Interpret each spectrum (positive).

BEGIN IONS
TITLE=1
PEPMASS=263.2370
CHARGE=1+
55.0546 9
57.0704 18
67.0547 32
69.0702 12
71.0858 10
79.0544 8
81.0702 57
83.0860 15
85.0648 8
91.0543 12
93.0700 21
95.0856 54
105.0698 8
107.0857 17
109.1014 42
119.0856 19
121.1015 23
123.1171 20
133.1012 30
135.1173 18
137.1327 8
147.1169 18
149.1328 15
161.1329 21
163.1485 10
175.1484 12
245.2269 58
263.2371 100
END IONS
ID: Composition C18H31O+; not identified further. Class: Fatty Acyls. Estimated probability 1.00. Retention time: 8.7 min.
Annotated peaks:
55.0546 C4H7+
57.0704 C4H9+
67.0547 C5H7+
69.0702 C5H9+
71.0858 C5H11+
79.0544 C6H7+
81.0702 C6H9+
83.0860 C6H11+
85.0648 C5H9O+
91.0543 C7H7+
93.0700 C7H9+
95.0856 C7H11+
105.0698 C8H9+
107.0857 C8H11+
109.1014 C8H13+
119.0856 C9H11+
121.1015 C9H13+
123.1171 C9H15+
133.1012 C10H13+
135.1173 C10H15+
137.1327 C10H17+
147.1169 C11H15+
149.1328 C11H17+
161.1329 C12H17+
163.1485 C12H19+
175.1484 C13H19+
245.2269 C18H29+
263.2371 C18H31O+ precursor

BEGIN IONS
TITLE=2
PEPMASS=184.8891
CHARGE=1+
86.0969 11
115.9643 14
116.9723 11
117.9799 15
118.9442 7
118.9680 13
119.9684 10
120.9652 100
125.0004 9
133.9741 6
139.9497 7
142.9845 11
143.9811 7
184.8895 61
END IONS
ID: Reads as inorganic or metal-containing ion. Estimated probability 0.80. Retention time: 8.9 min.

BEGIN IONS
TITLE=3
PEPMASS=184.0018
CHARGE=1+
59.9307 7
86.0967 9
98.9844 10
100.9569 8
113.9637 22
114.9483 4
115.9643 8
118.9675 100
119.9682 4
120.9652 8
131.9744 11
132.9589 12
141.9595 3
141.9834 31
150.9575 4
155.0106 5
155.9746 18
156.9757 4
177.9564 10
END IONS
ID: Reads as inorganic or metal-containing ion. Estimated probability 0.80. Retention time: 8.7 min.

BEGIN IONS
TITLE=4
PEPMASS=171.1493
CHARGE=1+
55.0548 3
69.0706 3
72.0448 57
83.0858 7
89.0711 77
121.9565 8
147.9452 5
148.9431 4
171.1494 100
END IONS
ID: C9H19N2O+; most likely C9H18N2O as [M+H]+. No structure assigned. Estimated probability 0.89. Retention time: 8.9 min.
Ranked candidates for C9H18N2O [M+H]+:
3-Cyclohexyl-1,1-dimethylurea, CN(C)C(=O)NC1CCCCC1: 28%
none of these: 72%
Annotated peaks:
55.0548 C4H7+
69.0706 C5H9+
72.0448 C3H6NO+
83.0858 C6H11+
89.0711 C3H9N2O+
171.1494 C9H19N2O+ precursor

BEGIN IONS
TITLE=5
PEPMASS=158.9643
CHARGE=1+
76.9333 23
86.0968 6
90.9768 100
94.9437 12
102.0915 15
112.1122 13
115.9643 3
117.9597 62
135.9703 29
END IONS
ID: Reads as inorganic or metal-containing ion. Estimated probability 0.80. Retention time: 8.9 min.

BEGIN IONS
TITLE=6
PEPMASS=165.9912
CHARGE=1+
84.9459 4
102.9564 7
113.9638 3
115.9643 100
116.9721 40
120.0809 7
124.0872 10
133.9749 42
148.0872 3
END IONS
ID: Reads as inorganic or metal-containing ion. Estimated probability 0.80. Retention time: 8.9 min.

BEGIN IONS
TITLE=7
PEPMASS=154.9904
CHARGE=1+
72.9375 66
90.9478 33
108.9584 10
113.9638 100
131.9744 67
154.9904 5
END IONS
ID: Reads as inorganic or metal-containing ion. Estimated probability 0.80. Retention time: 9.0 min.

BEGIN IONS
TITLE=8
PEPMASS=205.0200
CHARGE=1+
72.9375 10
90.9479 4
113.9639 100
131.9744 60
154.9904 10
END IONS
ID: Reads as inorganic or metal-containing ion. Estimated probability 0.80. Retention time: 8.8 min.

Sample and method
Source: Mus musculus
Mass spectrometer: Q Exactive
Study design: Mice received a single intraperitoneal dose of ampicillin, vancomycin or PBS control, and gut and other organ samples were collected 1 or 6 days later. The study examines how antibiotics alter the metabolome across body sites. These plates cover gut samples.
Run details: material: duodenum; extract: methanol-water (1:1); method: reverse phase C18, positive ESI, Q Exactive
Study: ABX 3D Mouse Plates 1-16
